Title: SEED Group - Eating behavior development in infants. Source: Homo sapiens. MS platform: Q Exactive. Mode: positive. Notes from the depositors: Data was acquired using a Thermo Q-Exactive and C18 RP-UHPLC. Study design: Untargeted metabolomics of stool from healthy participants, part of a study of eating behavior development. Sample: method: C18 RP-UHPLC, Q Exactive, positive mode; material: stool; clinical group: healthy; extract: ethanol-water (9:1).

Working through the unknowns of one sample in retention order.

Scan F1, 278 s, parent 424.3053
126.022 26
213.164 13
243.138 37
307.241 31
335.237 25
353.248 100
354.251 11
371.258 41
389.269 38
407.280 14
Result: Tentatively 3-alpha-7-beta-12-keto, CC(CCC(=O)O)C1CCC2C3C(O)CC4CC(O)CCC4(C)C3CC(=O)C12C (C24H38O5, [M+NH4]+). Class: Steroids and steroid derivatives. Estimated probability 0.56.
Candidates for C24H38O5 [M+NH4]+, with the chance of each: 3-alpha-7-beta-12-keto, CC(CCC(=O)O)C1CCC2C3C(O)CC4CC(O)CCC4(C)C3CC(=O)C12C (0.56) | not listed (0.44)
Annotated peaks: 213.164 C16H21+ | 307.241 C23H31+ (CH11NO5 lost) | 335.237 C24H31O+ (H11NO4 lost) | 353.248 C24H33O2+ (H9NO3 lost) | 371.258 C24H35O3+ (2 H2O + NH3 lost) | 389.269 C24H37O4+ (H2O + NH3 lost) | 407.280 C24H39O5+ (NH3 lost)

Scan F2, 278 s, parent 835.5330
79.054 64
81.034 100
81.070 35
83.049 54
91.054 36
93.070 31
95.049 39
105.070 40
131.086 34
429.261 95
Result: Tentative composition C48H76NaO10+. Estimated probability 0.63.
Annotated peaks: 79.054 C6H7+ | 81.034 C5H5O+ | 81.070 C6H9+ | 83.049 C5H7O+ | 91.054 C7H7+ | 93.070 C7H9+ | 95.049 C6H7O+ | 105.070 C8H9+ | 131.086 C10H11+

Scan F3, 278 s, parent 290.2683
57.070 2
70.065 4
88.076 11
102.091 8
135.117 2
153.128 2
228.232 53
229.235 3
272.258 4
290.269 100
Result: Likely 2-[decyl-[2-(2-hydroxyethoxy)ethyl]amino]ethanol, CCCCCCCCCCN(CCO)CCOCCO or a close isomer (C16H35NO3, [M+H]+). Class: Organonitrogen compounds. Estimated probability 0.73.
Candidates for C16H35NO3 [M+H]+, with the chance of each: 2-[decyl-[2-(2-hydroxyethoxy)ethyl]amino]ethanol, CCCCCCCCCCN(CCO)CCOCCO (0.73) | not listed (0.27)
Annotated peaks: 70.065 C4H8N+ | 88.076 C4H10NO+ | 102.091 C5H12NO+ (C11H24O2 lost) | 135.117 C10H15+ (C6H21NO3 lost) | 228.232 C14H30NO+ (C2H6O2 lost) | 272.258 C16H34NO2+ (H2O lost) | 290.269 C16H36NO3+ precursor

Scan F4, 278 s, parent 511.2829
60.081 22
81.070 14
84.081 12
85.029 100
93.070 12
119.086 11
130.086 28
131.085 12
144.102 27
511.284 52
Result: Ranked ion formulas (unconfirmed): C26H43N2O6S+ (score 0.67, explains 100%). If C26H43N2O6S+: peaks explained: 144.102 C7H14NO2+, 131.085 C10H11+, 130.086 C6H12NO2+, 119.086 C9H11+, 93.070 C7H9+, 85.029 C4H5O2+, 84.081 C5H10N+, 81.070 C6H9+, 60.081 C3H10N+.

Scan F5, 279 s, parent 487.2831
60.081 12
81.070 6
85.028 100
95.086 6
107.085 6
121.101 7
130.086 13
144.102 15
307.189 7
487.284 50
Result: Ranked ion formulas (unconfirmed): C24H43N2O6S+ (score 0.64, explains 100%). If C24H43N2O6S+: main product ions: 307.189 C18H27O4+, 144.102 C7H14NO2+, 130.086 C6H12NO2+, 121.101 C9H13+, 107.085 C8H11+, 95.086 C7H11+, 85.028 C4H5O2+, 81.070 C6H9+, 60.081 C3H10N+.

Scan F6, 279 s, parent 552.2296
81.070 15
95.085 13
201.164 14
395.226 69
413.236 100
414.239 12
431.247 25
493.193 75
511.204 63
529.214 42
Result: Small ions: 95.085 C7H11+, 81.070 C6H9+.

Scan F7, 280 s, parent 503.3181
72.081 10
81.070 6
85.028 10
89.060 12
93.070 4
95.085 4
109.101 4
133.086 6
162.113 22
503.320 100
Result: Small ions: 162.113 C7H16NO3+, 109.101 C8H13+, 95.085 C7H11+, 93.070 C7H9+, 89.060 C4H9O2+, 85.028 C4H5O2+, 81.070 C6H9+, 72.081 C4H10N+. Possible markers: 89.060 (polyethylene glycol unit).

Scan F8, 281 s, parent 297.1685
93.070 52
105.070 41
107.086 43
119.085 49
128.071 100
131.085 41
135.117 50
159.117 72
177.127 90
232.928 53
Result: Tentative composition C16H25O5+. The call may need more than this one scan. Estimated probability 0.60.
Annotated peaks: 93.070 C7H9+ | 105.070 C8H9+ (C8H16O5 lost) | 107.086 C8H11+ (C8H14O5 lost) | 119.085 C9H11+ (C7H14O5 lost) | 131.085 C10H11+ (C6H14O5 lost) | 135.117 C10H15+ (C6H10O5 lost) | 159.117 C12H15+ (C4H10O5 lost) | 177.127 C12H17O+ (C4H8O4 lost)

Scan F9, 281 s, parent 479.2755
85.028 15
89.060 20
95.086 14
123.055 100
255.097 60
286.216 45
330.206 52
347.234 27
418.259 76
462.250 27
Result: Tentative composition C25H39N2O7+. Estimated probability 0.88.
Annotated peaks: 85.028 C4H5O2+ | 95.086 C7H11+ | 123.055 C6H7N2O+ | 255.097 C11H15N2O5+ | 286.216 C19H28NO+ (C6H11NO6 lost) | 330.206 C20H28NO3+ (C5H11NO4 lost) | 347.234 C20H31N2O3+ (C5H8O4 lost) | 418.259 C24H36NO5+ (CH3NO2 lost) | 462.250 C25H36NO7+ (NH3 lost)

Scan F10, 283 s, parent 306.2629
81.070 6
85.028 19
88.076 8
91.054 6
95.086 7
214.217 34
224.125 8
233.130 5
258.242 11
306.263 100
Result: Tentative composition C16H36NO4+. This scan alone may not settle the call. Estimated probability 0.84.
Candidates for C16H35NO4 [M+H]+, with the chance of each: 3-[decyl(2,3-dihydroxypropyl)amino]propane-1,2-diol, CCCCCCCCCCN(CC(O)CO)CC(O)CO (0.06) | CCCCCCCCCC[N+]([O-])(CCO)CCOCCO (in silico) (0.04) | not listed (0.90)
Annotated peaks: 81.070 C6H9+ | 85.028 C4H5O2+ | 88.076 C4H10NO+ | 91.054 C7H7+ | 95.086 C7H11+ | 214.217 C13H28NO+ (C3H8O3 lost) | 258.242 C15H32NO2+ (CH4O2 lost) | 306.263 C16H36NO4+ precursor

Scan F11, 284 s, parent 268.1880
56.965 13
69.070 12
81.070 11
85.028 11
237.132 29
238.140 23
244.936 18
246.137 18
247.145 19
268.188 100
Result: Ion formula C13H27NNaO3+; adduct and structure open. This ion alone may not settle the call.

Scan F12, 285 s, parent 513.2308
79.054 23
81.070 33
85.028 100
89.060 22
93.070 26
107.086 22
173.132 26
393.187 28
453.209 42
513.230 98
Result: Tentative composition C23H38NaO11+. This ion alone may not settle the call. Estimated probability 0.61.
Annotated peaks: 79.054 C6H7+ | 81.070 C6H9+ | 85.028 C4H5O2+ | 89.060 C4H9O2+ | 93.070 C7H9+ | 107.086 C8H11+ | 173.132 C13H17+ | 393.187 C19H30NaO7+ (C4H8O4 lost) | 453.209 C21H34NaO9+ (C2H4O2 lost) | 513.230 C23H38NaO11+ precursor

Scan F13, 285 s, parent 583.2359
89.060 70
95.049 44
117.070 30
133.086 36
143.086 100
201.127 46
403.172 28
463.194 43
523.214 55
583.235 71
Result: Tentative composition C26H40NaO13+. Estimated probability 0.74.
Annotated peaks: 89.060 C4H9O2+ | 95.049 C6H7O+ | 117.070 C9H9+ | 143.086 C11H11+ | 201.127 C14H17O+ | 403.172 C20H28NaO7+ (C6H12O6 lost) | 463.194 C22H32NaO9+ (C4H8O4 lost) | 523.214 C24H36NaO11+ (C2H4O2 lost) | 583.235 C26H40NaO13+ precursor

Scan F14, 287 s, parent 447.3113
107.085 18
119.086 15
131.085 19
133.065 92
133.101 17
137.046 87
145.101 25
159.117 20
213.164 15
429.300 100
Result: Tentative composition C27H43O5+. Estimated probability 0.74.
Annotated peaks: 107.085 C8H11+ | 119.086 C9H11+ | 131.085 C10H11+ | 133.065 C9H9O+ | 145.101 C11H13+ | 159.117 C12H15+ | 213.164 C16H21+ | 429.300 C27H41O4+ (H2O lost)

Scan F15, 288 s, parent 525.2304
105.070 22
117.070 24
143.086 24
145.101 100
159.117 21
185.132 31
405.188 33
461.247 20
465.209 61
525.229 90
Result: Likely formula C24H38O11 ([M+Na]+, ion C24H38NaO11+). Estimated probability 0.76.
Annotated peaks: 105.070 C8H9+ | 117.070 C9H9+ | 143.086 C11H11+ | 145.101 C11H13+ | 159.117 C12H15+ | 185.132 C14H17+ | 405.188 C20H30NaO7+ (C4H8O4 lost) | 465.209 C22H34NaO9+ (C2H4O2 lost) | 525.229 C24H38NaO11+ precursor

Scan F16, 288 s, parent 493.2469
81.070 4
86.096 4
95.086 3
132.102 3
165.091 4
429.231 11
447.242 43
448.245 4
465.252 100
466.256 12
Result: Neutral losses: CO to 465.252, CH2O2 to 447.242, CH2O2 + H2O to 429.231. Ranked ion formulas (unconfirmed): C32H33N2O3+ (score 0.34, explains 79%).

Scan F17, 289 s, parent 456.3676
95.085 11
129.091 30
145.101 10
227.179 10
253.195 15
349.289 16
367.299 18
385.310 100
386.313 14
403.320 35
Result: [M+NH4]+ of C26H46O5; a weak lead is CC(O)C(O)CCC(C)C1CCC2C3C(O)CC4CC(O)CCC4(C)C3CC(O)C12C or something close to it. Class: Steroids and steroid derivatives. Estimated probability 0.52.
Candidates for C26H46O5 [M+NH4]+, with the chance of each: CC(O)C(O)CCC(C)C1CCC2C3C(O)CC4CC(O)CCC4(C)C3CC(O)C12C (0.22) | CC(CCC(O)CCO)C1CCC2C3C(O)CC4CC(O)CCC4(C)C3CC(O)C12C (0.13) | not listed (0.65)
Annotated peaks: 95.085 C7H11+ | 129.091 C7H13O2+ | 145.101 C11H13+ | 227.179 C17H23+ | 367.299 C26H39O+ (H11NO4 lost) | 385.310 C26H41O2+ (H9NO3 lost) | 403.320 C26H43O3+ (2 H2O + NH3 lost)

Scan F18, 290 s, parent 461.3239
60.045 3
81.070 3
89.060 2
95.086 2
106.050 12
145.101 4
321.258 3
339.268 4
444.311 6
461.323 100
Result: Small ions: 145.101 C11H13+, 106.050 C3H8NO3+, 95.086 C7H11+, 89.060 C4H9O2+, 81.070 C6H9+, 60.045 C2H6NO+. Possible markers: 89.060 (polyethylene glycol unit).

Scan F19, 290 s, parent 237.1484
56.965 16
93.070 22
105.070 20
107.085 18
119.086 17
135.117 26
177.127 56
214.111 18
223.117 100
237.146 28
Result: Ion formula C14H21O3+; adduct and structure open. Estimated probability 1.00.
Annotated peaks: 93.070 C7H9+ (C7H12O3 lost) | 105.070 C8H9+ (C6H12O3 lost) | 107.085 C8H11+ (C6H10O3 lost) | 119.086 C9H11+ (C5H10O3 lost) | 135.117 C10H15+ (C4H6O3 lost) | 177.127 C12H17O+ (C2H4O2 lost) | 237.146 C14H21O3+ precursor

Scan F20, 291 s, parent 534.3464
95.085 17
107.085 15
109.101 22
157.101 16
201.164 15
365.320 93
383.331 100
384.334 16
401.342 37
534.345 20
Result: Tentative composition C27H52NO7S+. This scan alone may not settle the call.

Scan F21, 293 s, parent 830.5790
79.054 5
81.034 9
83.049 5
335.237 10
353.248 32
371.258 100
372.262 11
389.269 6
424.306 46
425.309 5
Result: Likely formula C24H38O5 ([2M+NH4]+, ion C48H80NO10+). This ion alone may not settle the call. Estimated probability 0.73.
Annotated peaks: 79.054 C6H7+ | 81.034 C5H5O+ | 83.049 C5H7O+ | 335.237 C24H31O+ | 353.248 C24H33O2+ | 371.258 C24H35O3+ | 389.269 C24H37O4+ | 424.306 C24H42NO5+

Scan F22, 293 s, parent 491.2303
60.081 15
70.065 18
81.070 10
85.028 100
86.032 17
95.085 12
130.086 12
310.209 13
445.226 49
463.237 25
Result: Neutral losses: CO to 463.237, CH2O2 to 445.226. Small ions: 130.086 C6H12NO2+, 95.085 C7H11+, 85.028 C4H5O2+, 81.070 C6H9+, 70.065 C4H8N+, 60.081 C3H10N+. Possible markers: 85.028 (the acylcarnitine marker), 70.065 (proline immonium). Ranked ion formulas (unconfirmed): C25H36N2O6P+ (score 0.11, explains 95%).

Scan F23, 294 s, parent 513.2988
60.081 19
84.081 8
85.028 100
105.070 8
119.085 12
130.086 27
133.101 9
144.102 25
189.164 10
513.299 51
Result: Ranked ion formulas (unconfirmed): C26H45N2O6S+ (score 0.50, explains 100%). If C26H45N2O6S+: fragments: 189.164 C14H21+, 144.102 C7H14NO2+, 130.086 C6H12NO2+, 119.085 C9H11+, 105.070 C8H9+, 85.028 C4H5O2+, 84.081 C5H10N+, 60.081 C3H10N+.

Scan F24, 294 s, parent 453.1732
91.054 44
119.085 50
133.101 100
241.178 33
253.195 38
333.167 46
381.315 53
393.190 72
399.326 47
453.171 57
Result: Likely formula C20H30O10 ([M+Na]+, ion C20H30NaO10+). This scan alone may not settle the call. Estimated probability 0.77.
Candidates for C20H30O10 [M+Na]+, with the chance of each: CC(=O)OC(C)CC(CC(CC1CC(OC(C)=O)CC(=O)O1)OC(C)=O)OC(C)=O (0.16) | CC(=O)OCC1C(COC(C)=O)C(COC(C)=O)C(COC(C)=O)C1COC(C)=O (0.03) | not listed (0.81)
Annotated peaks: 91.054 C7H7+ | 119.085 C9H11+ | 241.178 C12H26NaO3+ | 333.167 C17H26NaO5+ (C3H4O5 lost) | 453.171 C20H30NaO10+ precursor

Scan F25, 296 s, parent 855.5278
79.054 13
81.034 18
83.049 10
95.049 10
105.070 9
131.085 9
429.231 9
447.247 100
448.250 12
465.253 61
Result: Small ions: 131.085 C10H11+, 105.070 C8H9+, 95.049 C6H7O+, 83.049 C5H7O+, 81.034 C5H5O+, 79.054 C6H7+.

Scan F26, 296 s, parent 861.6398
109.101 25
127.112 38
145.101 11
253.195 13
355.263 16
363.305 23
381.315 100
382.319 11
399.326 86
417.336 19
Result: Small ions: 145.101 C11H13+, 127.112 C8H15O+, 109.101 C8H13+.

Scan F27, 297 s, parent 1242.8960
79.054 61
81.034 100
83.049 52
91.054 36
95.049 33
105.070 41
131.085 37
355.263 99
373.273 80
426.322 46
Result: Small ions: 131.085 C10H11+, 105.070 C8H9+, 95.049 C6H7O+, 91.054 C7H7+, 83.049 C5H7O+, 81.034 C5H5O+, 79.054 C6H7+. Possible markers: 91.054 (benzyl or tropylium).

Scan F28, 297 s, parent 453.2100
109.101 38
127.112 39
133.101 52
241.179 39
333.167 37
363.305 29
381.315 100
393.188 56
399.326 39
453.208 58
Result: Likely formula C21H34O9 ([M+Na]+, ion C21H34NaO9+). Estimated probability 0.95.
Annotated peaks: 109.101 C8H13+ | 127.112 C8H15O+ | 241.179 C14H25O3+ | 333.167 C17H26NaO5+ (C4H8O4 lost) | 393.188 C19H30NaO7+ (C2H4O2 lost) | 453.208 C21H34NaO9+ precursor

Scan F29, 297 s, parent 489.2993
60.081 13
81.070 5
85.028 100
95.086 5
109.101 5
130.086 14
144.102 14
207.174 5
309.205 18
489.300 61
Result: Small ions: 144.102 C7H14NO2+, 130.086 C6H12NO2+, 95.086 C7H11+, 85.028 C4H5O2+, 81.070 C6H9+, 60.081 C3H10N+. Possible markers: 85.028 (the acylcarnitine marker). Ranked ion formulas (unconfirmed): C24H45N2O6S+ (score 0.33, explains 97%).

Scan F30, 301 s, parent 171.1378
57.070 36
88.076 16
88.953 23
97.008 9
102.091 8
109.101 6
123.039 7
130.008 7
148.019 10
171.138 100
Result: Ion formula C10H19O2+; adduct and structure open.

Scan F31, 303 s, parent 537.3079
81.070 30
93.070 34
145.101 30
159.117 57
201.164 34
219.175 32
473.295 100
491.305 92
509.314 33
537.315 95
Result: Neutral losses: CO to 509.314, CH2O2 to 491.305. Small ions: 159.117 C12H15+, 145.101 C11H13+, 93.070 C7H9+, 81.070 C6H9+. Ranked ion formulas (unconfirmed): C26H49O9S+ (score 0.12, explains 100%); C28H46N2O6P+ (score 0.09, explains 100%).

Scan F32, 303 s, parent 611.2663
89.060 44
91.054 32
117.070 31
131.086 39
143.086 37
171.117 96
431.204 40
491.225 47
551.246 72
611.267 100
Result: Tentative composition C28H44NaO13+. Estimated probability 0.59.
Annotated peaks: 89.060 C4H9O2+ | 91.054 C7H7+ | 117.070 C9H9+ | 131.086 C10H11+ | 143.086 C11H11+ | 171.117 C13H15+ | 431.204 C22H32NaO7+ (C6H12O6 lost) | 551.246 C26H40NaO11+ (C2H4O2 lost) | 611.267 C28H44NaO13+ precursor

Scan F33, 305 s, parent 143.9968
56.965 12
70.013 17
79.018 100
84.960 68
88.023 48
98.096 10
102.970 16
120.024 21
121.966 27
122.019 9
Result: Small ions: 79.018 C5H3O+.

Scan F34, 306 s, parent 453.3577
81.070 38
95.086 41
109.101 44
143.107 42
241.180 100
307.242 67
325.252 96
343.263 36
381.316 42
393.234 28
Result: Likely formula C27H48O5 ([M+H]+, ion C27H49O5+). Estimated probability 0.78.
Candidates for C27H48O5 [M+H]+, with the chance of each: 5b-Cholestane-3a,7a,12a,23R,25-pentol, CC(CC(O)CC(C)(C)O)C1CCC2C3C(O)CC4CC(O)CCC4(C)C3CC(O)C12C (0.49) | not listed (0.51)
Annotated peaks: 81.070 C6H9+ | 95.086 C7H11+ | 109.101 C8H13+ | 143.107 C8H15O2+ | 241.180 C14H25O3+ | 381.316 C27H41O+ (H8O4 lost)
